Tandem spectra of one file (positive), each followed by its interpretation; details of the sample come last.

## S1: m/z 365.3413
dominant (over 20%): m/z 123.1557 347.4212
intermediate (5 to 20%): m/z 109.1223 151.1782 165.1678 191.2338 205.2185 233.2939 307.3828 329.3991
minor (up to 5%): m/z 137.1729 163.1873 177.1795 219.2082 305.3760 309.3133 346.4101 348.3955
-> The ion is C24H45O2+. A better scan would help confirm this. Much of the strong signal is not assigned to this ion. Retention 1630 s.

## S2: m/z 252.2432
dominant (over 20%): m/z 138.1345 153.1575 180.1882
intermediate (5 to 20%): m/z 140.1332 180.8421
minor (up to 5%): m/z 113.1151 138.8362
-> Likely formula C15H29N3 ([M+H]+, ion C15H30N3+). A better scan would help confirm this. (p = 0.91). Retention 1643 s.

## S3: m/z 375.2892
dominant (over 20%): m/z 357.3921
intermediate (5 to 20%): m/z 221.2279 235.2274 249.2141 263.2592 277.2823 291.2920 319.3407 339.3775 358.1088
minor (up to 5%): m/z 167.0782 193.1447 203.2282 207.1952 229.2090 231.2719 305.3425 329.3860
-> The ion is C24H39O3+. A better scan would help confirm this. Much of the strong signal is not assigned to this ion. Retention 1646 s.

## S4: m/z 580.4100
dominant (over 20%): m/z 496.3527 [C30H46N3O3+ loss of C5H8O]
intermediate (5 to 20%): m/z 440.2910 [C26H38N3O3+] 580.4105 [C35H54N3O4+ (precursor)]
minor (up to 5%): m/z 412.2961 524.3478
-> Ion formula probably C35H54N3O4+. (p = 0.64). Retention 1643 s.

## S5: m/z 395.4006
dominant (over 20%): m/z 99.0918 [C5H11N2+] 140.1435 [C9H18N+] 395.3998 [C25H51N2O+ (precursor)]
intermediate (5 to 20%): m/z 98.0966 [C6H12N+] 123.1169 [C9H15+] 155.1543 [C9H19N2+] 322.3108 [C21H40NO+ loss of C4H11N] 339.2084
minor (up to 5%): m/z 95.0857 109.1013 112.0758 [C6H10NO+] 124.1122 169.1336 [C9H17N2O+] 183.1492 256.2635 [C16H34NO+] 352.3577 376.3772 377.3491
-> Ion formula probably C25H51N2O+. (p = 0.78). Retention 1640 s.

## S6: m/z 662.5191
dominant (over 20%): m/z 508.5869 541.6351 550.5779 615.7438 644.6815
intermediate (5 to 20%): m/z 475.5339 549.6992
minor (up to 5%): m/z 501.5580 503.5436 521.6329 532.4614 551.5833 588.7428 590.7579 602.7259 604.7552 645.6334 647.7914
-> Reads as inorganic or metal-containing ion. (p = 0.65). Retention 1634 s.

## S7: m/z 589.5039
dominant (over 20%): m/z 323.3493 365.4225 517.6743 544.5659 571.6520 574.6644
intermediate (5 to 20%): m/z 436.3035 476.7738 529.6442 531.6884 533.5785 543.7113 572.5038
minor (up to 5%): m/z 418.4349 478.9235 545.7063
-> Reads as inorganic or metal-containing ion. (p = 0.65). Retention 1644 s.

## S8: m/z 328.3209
dominant (over 20%): m/z 267.2680 [C18H35O+ loss of C2H7NO] 310.3104 [C20H40NO+ loss of H2O] 328.3212 [C20H42NO2+ (precursor)]
intermediate (5 to 20%): m/z 244.1778 254.2476 [C16H32NO+ loss of C4H10O] 298.3100 [C19H40NO+ loss of CH2O] 300.2904 [C18H38NO2+ loss of C2H4]
minor (up to 5%): m/z 97.1012 111.1169 184.1696 198.1849 212.2005 226.2162 240.2318 243.1742 282.2792
-> Tentatively NAE 18:0, CCCCCCCCCCCCCCCCCC(=O)NCCO or a related isomer (C20H41NO2, [M+H]+). (p = 0.57). Retention 1631 s.
Candidates for C20H41NO2 [M+H]+, with the chance of each: NAE 18:0, CCCCCCCCCCCCCCCCCC(=O)NCCO 0.35; N-(hydroxymethyl)-N-methyloctadecanamide, CCCCCCCCCCCCCCCCCC(=O)N(C)CO 0.07; other 0.58

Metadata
Sample origin: Homo sapiens
Mass spectrometer: LTQ Orbitrap Velos
Preparation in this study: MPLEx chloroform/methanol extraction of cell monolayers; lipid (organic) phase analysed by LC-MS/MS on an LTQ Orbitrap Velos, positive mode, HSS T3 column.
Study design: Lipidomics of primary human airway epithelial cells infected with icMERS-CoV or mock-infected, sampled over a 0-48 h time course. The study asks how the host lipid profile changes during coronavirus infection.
Sample metadata: time: 24 h; method: lipidomics LC-MS/MS positive mode, HSS T3 column, LTQ Orbitrap Velos; treatment: icMERS-CoV infection; material: primary human airway epithelial cells
Data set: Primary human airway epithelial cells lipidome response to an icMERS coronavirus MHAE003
